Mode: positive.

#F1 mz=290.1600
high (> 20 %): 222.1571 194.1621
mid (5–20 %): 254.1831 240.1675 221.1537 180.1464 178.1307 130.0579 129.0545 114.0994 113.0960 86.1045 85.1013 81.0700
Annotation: Composition C13H24NO6+; not identified further. This scan alone may not settle the call. Some main peaks are unassigned, so the spectrum may be mixed. Elutes at 479 s.

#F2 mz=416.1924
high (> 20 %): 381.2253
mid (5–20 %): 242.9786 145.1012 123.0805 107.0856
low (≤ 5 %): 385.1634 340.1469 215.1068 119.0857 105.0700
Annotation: Fragments with one fitting formula: 145.1012 C11H13+, 123.0805 C8H11O+, 107.0856 C8H11+. No confident formula. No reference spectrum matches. Elutes at 480 s.

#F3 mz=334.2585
high (> 20 %): 253.1798 [C15H25O3+ loss of C2H11NO2] 221.1538 [C14H21O2+ loss of C3H15NO3] 174.9526
mid (5–20 %): 317.1742 289.2013 [C15H29O5+ loss of C2H7N] 271.1905 [C15H27O4+ loss of C2H9NO] 239.1641 [C14H23O3+ loss of C3H13NO2] 193.1591 141.0910 [C8H13O2+ loss of C9H23NO3] 137.0595 [C8H9O2+ loss of C9H27NO3] 129.0547 [C6H9O3+] 113.0962 [C7H13O+] 95.0855 [C7H11+] 81.0701 [C6H9+]
Annotation: Ion C17H36NO5+, likely [M+NH4]+ of C17H32O5; structure open. (p = 0.89). Elutes at 481 s.

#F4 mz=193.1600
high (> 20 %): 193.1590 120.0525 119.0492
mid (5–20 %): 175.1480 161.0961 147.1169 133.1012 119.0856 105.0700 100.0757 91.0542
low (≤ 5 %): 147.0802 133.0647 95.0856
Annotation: Fragments with one fitting formula: 147.1169 C11H15+, 133.1012 C10H13+, 119.0856 C9H11+, 105.0700 C8H9+, 91.0542 C7H7+. No confident formula. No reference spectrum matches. Elutes at 481 s.

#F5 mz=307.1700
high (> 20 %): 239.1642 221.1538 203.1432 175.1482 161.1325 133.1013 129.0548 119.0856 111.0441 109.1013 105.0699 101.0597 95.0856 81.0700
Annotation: Fragments with one fitting formula: 161.1325 C12H17+, 133.1013 C10H13+, 129.0548 C6H9O3+, 119.0856 C9H11+, 111.0441 C6H7O2+, 109.1013 C8H13+, 105.0699 C8H9+, 101.0597 C5H9O2+, 95.0856 C7H11+, 81.0700 C6H9+. Formula candidates: C21H23O2+ (90% of fragment height). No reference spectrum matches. Elutes at 482 s.

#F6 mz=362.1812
high (> 20 %): 155.0703 [C8H11O3+]
mid (5–20 %): 345.1547 [C16H25O8+ loss of NH3] 259.1175 [C12H19O6+ loss of C4H9NO2] 241.1069 [C12H17O5+ loss of C4H11NO3] 173.0809 [C8H13O4+ loss of C8H15NO4] 87.0442 [C4H7O2+]
Annotation: Tentatively CC1CC(=O)OC(C)CC(=O)OC(C)CC(=O)OC(C)CC(=O)O1 or a related isomer (C16H24O8, [M+NH4]+). (p = 0.51). Elutes at 487 s.
Ranked candidates for C16H24O8 [M+NH4]+: CC1CC(=O)OC(C)CC(=O)OC(C)CC(=O)OC(C)CC(=O)O1 (27%) | none of these (73%)

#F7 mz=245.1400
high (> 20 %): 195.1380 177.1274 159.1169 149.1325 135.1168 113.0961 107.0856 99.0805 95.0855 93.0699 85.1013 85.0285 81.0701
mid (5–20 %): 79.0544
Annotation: Fragments with one fitting formula: 149.1325 C11H17+, 135.1168 C10H15+, 113.0961 C7H13O+, 107.0856 C8H11+, 99.0805 C6H11O+, 95.0855 C7H11+, 93.0699 C7H9+, 85.1013 C6H13+, 85.0285 C4H5O2+, 81.0701 C6H9+, 79.0544 C6H7+. No confident formula. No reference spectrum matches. Elutes at 488 s.

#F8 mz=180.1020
high (> 20 %): 180.1018 [C10H14NO2+ precursor] 165.0784 [C9H11NO2+•] 152.0707 [C8H10NO2+ loss of C2H4] 137.0472 [C7H7NO2+•]
mid (5–20 %): 120.0806 [C8H10N+ loss of C2H4O2] 120.0443 [C7H6NO+ loss of C3H8O] 116.0019 97.9914
low (≤ 5 %): 121.0647 [C8H9O+ loss of C2H5NO]
Annotation: Tentatively ethyl 4-(methylamino)benzoate, CCOC(=O)c1ccc(NC)cc1 (C10H13NO2, [M+H]+). Class: Benzene and substituted derivatives. (p = 0.52). Elutes at 488 s.
Ranked candidates for C10H13NO2 [M+H]+: ethyl 4-(methylamino)benzoate, CCOC(=O)c1ccc(NC)cc1 (52%) | none of these (48%)

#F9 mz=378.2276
high (> 20 %): 223.1331 [C13H19O3+ from *C(C)(C)c1ccc(OCCOCCO)cc1] 179.1068 [C11H15O2+ from *C(C)(C)c1ccc(OCCO)cc1] 135.0805 [C9H11O+]
Annotation: [M+NH4]+ of C21H28O5, probably CC(C)(c1ccc(OCCO)cc1)c1ccc(OCCOCCO)cc1. Class: Benzene and substituted derivatives. (p = 0.81). Elutes at 492 s.
Ranked candidates for C21H28O5 [M+NH4]+: CC(C)(c1ccc(OCCO)cc1)c1ccc(OCCOCCO)cc1 (81%) | none of these (19%)

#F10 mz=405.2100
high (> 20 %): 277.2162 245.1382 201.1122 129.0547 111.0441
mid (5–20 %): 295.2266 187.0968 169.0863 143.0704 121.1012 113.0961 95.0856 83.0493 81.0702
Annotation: Formula candidates: C23H33O4S+ (86% of fragment height). Under C23H33O4S+: assigned ions: 277.2162 C18H29O2+, 201.1122 C10H17O4+, 187.0968 C9H15O4+, 169.0863 C9H13O3+, 143.0704 C7H11O3+, 129.0547 C6H9O3+, 121.1012 C9H13+, 113.0961 C7H13O+, 111.0441 C6H7O2+, 95.0856 C7H11+, 83.0493 C5H7O+, 81.0702 C6H9+. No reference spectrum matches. Elutes at 493 s.

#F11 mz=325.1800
high (> 20 %): 239.1641 221.1537 [C14H21O2+ loss of C7H4O] 203.1431 [C14H19O+ loss of C7H6O2] 175.1481 [C13H19+ loss of C8H6O3] 161.1325 [C12H17+ loss of C9H8O3] 129.0546 [C6H9O3+ loss of C15H16] 119.0855 [C9H11+] 111.0440 [C6H7O2+] 101.0597 [C5H9O2+] 81.0700 [C6H9+]
mid (5–20 %): 193.1586 [C13H21O+ loss of C8H4O2] 133.1011 [C10H13+ loss of C11H12O3] 109.1012 [C8H13+] 95.0855 [C7H11+]
Annotation: Ion formula probably C21H25O3+. This scan alone may not settle the call. (p = 0.89). Elutes at 494 s.

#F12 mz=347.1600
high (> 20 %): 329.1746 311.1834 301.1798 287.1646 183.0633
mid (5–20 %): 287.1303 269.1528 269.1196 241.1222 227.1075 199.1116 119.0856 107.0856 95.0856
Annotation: Reads as metal adduct ion. (p = 0.51). Elutes at 495 s.

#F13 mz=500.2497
high (> 20 %): 451.2084 447.3440 433.1934 [C19H31NO10+•] 419.1726 405.1963 401.1577 373.1653 [C21H25O6+ loss of C3H13NO4] 359.1490 313.1433 285.1445 285.1164 157.1224 [C9H17O2+] 135.0804 [C9H11O+] 117.0549 [C5H9O3+]
Annotation: Ion formula probably C24H38NO10+. This scan alone may not settle the call. (p = 0.85). Elutes at 496 s.

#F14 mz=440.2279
high (> 20 %): 423.2067 405.1902 [C22H29O7+ loss of H2O + NH3] 391.1785 391.1279 373.1648 [C21H25O6+ loss of CH9NO2] 359.1490 [C20H23O6+ loss of C2H11NO2] 345.1700 [C20H25O5+ loss of C2H9NO3] 331.1545 [C19H23O5+ loss of C3H11NO3] 327.1588 [C20H23O4+ loss of C2H11NO4] 313.1432 [C19H21O4+ loss of C3H13NO4] 299.1642 [C19H23O3+ loss of C3H11NO5] 299.1271 285.1486 267.1379
Annotation: Ion C22H34NO8+, likely [M+NH4]+ of C22H30O8; structure open. (p = 0.95). Elutes at 497 s.

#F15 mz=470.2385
high (> 20 %): 421.1932 403.1790 343.1544 [C20H23O5+ loss of C3H13NO4] 183.1380 [C11H19O2+] 155.1068 [C9H15O2+] 143.1069 [C8H15O2+] 139.1118 [C9H15O+] 133.0861 [C6H13O3+] 121.1013 [C9H13+] 117.0549 [C5H9O3+] 111.0806 [C7H11O+] 89.0598 [C4H9O2+] 83.0858 [C6H11+] 81.0702 [C6H9+]
Annotation: Ion C23H36NO9+, likely [M+NH4]+ of C23H32O9; structure open. (p = 0.73). Elutes at 498 s.

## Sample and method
Source given for the study: environmental samples
MS platform: Q Exactive
Sample: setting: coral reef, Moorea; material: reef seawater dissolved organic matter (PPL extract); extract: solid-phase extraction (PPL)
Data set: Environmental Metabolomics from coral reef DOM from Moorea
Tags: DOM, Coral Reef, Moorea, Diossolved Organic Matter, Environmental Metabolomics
